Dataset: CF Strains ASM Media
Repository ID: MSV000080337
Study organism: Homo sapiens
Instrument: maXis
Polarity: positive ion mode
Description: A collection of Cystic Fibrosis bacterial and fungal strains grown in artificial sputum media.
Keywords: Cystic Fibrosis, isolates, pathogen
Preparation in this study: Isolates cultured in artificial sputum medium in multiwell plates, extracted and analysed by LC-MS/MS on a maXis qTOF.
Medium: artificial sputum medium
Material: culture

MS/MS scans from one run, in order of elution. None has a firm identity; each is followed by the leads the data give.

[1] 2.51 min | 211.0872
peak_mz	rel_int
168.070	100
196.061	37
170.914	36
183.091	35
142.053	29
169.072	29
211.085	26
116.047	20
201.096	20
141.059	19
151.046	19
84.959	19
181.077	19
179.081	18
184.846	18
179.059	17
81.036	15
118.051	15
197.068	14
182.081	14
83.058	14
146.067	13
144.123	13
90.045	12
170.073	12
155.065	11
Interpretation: C13H11N2O+; most likely C13H10N2O as [M+H]+. No structure assigned. Some main peaks are unassigned, so the spectrum may be mixed.

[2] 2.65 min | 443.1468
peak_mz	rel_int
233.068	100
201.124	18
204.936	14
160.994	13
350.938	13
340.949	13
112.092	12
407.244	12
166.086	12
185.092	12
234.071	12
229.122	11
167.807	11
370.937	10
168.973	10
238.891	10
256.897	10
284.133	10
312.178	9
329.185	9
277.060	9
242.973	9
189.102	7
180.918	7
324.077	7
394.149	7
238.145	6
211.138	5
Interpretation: Ion formula probably C26H20N4NaO2+. This ion alone may not settle the call.

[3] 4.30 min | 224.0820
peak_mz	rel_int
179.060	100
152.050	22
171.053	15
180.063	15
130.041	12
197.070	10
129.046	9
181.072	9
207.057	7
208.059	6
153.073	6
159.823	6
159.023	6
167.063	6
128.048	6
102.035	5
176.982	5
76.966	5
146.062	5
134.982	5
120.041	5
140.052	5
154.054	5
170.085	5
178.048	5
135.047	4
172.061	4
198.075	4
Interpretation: [M+H]+ of C13H9N3O; a weak lead is phenazine-1-carboxamide, NC(=O)c1cccc2nc3ccccc3nc12 or something close to it. Likely class: Diazanaphthalenes.
Annotated peaks: 102.035 C7H4N+ (loss of C6H6N2O); 128.048 C9H6N+ (loss of C4H4N2O); 129.046 C8H5N2+ (loss of C5H5NO); 130.041 C7H4N3+ (loss of C6H6O); 152.050 C11H6N+ (loss of C2H4N2O); 179.060 C12H7N2+ (loss of CH3NO); 197.070 C12H9N2O+ (loss of HCN); 207.057 C13H7N2O+ (loss of NH3)
Chance of each structure for C13H9N3O [M+H]+: phenazine-1-carboxamide, NC(=O)c1cccc2nc3ccccc3nc12: 0.43; none of these: 0.57

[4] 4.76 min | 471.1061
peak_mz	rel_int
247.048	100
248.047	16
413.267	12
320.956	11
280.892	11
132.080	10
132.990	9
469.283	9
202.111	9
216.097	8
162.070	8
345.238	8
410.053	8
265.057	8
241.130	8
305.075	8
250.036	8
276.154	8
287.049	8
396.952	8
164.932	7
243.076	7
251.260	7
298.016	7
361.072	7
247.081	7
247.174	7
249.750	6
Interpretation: The ion is C26H16N4NaO4+. A better scan would help confirm this.

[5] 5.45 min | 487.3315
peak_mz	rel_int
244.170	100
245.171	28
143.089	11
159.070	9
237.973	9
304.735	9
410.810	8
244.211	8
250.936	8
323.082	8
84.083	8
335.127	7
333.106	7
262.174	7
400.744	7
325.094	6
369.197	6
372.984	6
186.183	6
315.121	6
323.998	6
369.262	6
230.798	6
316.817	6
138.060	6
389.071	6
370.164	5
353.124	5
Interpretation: The ion is C32H43N2O2+. A better scan would help confirm this.
Annotated peaks: 244.170 C16H22NO+

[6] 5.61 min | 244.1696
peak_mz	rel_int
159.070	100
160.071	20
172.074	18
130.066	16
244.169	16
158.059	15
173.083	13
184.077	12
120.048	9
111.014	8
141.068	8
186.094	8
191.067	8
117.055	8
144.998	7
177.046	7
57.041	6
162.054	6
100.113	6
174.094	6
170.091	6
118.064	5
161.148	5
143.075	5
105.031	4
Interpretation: The ion is C16H22NO+. A better scan would help confirm this. Some main peaks are unassigned, so the spectrum may be mixed.

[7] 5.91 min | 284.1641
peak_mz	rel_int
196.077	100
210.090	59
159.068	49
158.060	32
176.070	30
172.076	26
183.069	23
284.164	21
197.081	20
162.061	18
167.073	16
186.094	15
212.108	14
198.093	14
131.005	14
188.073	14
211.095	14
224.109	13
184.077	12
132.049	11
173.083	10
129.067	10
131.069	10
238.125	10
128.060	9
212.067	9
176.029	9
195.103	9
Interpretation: C18H22NO2+; most likely C18H21NO2 as [M+H]+. No structure assigned.
Annotated peaks: 158.060 C10H8NO+ (loss of C8H14O); 172.076 C11H10NO+ (loss of C7H12O); 176.070 C10H10NO2+ (loss of C8H12); 184.077 C12H10NO+ (loss of C6H12O); 196.077 C13H10NO+ (loss of C5H12O); 198.093 C13H12NO+ (loss of C5H10O); 210.090 C14H12NO+ (loss of C4H10O); 212.108 C14H14NO+ (loss of C4H8O); 284.164 C18H22NO2+ (precursor)
Chance of each structure for C18H21NO2 [M+H]+: CCCCCC=CC=Cc1cc(=O)c2ccccc2n1O (in silico): 0.16; none of these: 0.84

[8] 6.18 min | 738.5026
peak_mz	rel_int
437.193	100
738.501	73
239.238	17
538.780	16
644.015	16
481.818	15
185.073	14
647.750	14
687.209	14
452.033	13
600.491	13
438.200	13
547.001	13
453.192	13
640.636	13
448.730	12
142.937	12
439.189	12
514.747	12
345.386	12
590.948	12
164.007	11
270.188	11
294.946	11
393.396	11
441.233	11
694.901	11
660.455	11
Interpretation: Ion formula probably C41H73NO8P+. A better scan would help confirm this.

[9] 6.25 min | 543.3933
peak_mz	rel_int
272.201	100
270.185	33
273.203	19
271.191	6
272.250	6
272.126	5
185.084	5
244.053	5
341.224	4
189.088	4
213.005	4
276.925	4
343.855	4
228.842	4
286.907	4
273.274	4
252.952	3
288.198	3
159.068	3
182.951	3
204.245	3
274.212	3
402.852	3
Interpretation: Ion formula probably C36H51N2O2+.
Annotated peaks: 270.185 C18H24NO+; 272.201 C18H26NO+

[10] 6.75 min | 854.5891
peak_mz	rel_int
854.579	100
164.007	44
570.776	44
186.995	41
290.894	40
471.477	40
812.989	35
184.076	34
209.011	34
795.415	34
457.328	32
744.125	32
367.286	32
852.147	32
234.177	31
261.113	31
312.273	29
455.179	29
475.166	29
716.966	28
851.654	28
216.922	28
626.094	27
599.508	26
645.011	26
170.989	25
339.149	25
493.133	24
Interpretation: Ion formula probably C45H86NNaO10P+. This ion alone may not settle the call.

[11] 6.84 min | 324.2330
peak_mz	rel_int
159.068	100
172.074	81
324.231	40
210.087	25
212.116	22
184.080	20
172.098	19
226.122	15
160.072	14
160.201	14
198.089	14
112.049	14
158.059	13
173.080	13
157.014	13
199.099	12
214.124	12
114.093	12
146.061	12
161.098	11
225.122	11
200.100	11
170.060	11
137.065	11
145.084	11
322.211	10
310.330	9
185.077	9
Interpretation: Ion formula probably C22H30NO+.

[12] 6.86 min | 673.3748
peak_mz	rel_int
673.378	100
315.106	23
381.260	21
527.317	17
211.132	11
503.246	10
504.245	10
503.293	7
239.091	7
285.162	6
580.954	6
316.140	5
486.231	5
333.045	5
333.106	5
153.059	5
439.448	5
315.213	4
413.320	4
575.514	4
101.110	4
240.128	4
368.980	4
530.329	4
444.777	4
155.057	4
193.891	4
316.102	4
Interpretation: Ion formula probably C32H58NaO13+.
Annotated peaks: 381.260 C20H38NaO5+; 527.317 C26H48NaO9+ (loss of C6H10O4); 673.378 C32H58NaO13+ (precursor)
Chance of each structure for C32H58O13 [M+Na]+: Rha-Rha-C10-C10, CCCCCCCC(CC(=O)O)OC(=O)CC(CCCCCCC)OC1OC(C)C(O)C(O)C1OC1OC(C)C(O)C(O)C1O: 0.38; CCCCCCCC(CC(=O)O)OC(=O)CC(CCCCCCC)OC1OC(C)C(O)C(OC2OC(C)C(O)C(O)C2O)C1O: 0.05; none of these: 0.57

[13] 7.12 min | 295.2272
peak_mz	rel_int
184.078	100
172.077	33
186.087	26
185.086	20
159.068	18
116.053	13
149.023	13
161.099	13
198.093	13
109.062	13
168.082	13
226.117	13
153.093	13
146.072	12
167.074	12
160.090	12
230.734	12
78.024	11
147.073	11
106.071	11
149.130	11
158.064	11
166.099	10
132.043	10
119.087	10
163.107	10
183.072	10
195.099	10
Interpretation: Formula: undetermined. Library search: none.

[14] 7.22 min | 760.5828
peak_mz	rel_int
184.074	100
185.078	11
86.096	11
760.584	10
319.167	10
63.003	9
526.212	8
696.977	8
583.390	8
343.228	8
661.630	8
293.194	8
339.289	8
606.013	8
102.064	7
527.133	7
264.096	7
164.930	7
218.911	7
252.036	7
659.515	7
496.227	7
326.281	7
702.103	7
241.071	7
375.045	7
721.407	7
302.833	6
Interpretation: Likely the lipid PC 34:1 (C42H82NO8P, [M+H]+).
Annotated peaks: 86.096 C5H12N+; 184.074 C5H15NO4P+; 339.289 C21H39O3+; 343.228 C22H31O3+; 659.515 C41H72O4P+ (loss of CH11NO4); 760.584 C42H83NO8P+ (precursor)

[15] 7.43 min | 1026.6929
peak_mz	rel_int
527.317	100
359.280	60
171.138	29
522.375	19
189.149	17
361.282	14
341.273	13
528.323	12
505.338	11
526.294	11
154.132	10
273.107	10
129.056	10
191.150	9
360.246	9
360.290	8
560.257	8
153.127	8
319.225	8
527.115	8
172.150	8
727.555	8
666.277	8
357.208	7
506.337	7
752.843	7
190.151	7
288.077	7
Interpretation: Ion formula probably C52H100NO18+. This ion alone may not settle the call.

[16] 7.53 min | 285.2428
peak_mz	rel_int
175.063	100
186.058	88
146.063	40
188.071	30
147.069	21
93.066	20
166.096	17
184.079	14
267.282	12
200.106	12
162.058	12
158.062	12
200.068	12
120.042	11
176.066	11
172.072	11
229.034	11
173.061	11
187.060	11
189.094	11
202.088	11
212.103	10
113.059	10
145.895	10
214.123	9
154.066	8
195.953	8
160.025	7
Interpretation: Ion formula probably C17H33O3+. Some main peaks are unassigned, so the spectrum may be mixed.

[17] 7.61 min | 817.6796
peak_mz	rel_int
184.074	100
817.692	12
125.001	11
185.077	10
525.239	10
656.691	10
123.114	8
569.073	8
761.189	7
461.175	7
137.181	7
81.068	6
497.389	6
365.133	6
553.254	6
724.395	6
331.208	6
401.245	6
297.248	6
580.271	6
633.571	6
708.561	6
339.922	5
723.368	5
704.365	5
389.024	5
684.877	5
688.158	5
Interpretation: Ion formula probably C46H94N2O7P+.
Annotated peaks: 125.001 C2H6O4P+; 331.208 C24H27O+

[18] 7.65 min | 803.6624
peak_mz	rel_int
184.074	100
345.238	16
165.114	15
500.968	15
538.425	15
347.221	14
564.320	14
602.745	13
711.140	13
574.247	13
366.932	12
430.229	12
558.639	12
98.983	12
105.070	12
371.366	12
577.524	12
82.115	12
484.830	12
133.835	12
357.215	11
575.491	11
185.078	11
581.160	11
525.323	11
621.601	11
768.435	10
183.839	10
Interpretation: A weak lead: SM 40:0;O4, C45H93N2O8P, [M+H-H2O]+.
Annotated peaks: 98.983 H4O4P+; 105.070 C8H9+; 184.074 C5H15NO4P+; 347.221 C21H31O4+; 538.425 C28H61NO6P+; 577.524 C37H69O4+; 621.601 C44H77O+ (loss of CH15N2O6P)

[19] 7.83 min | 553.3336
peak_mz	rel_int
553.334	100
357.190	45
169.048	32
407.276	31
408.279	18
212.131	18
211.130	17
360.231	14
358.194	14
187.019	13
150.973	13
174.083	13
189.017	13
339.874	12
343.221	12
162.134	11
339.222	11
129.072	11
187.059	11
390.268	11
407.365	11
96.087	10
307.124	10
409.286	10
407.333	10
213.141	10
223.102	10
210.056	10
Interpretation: The ion is C28H50NaO9+. A better scan would help confirm this.
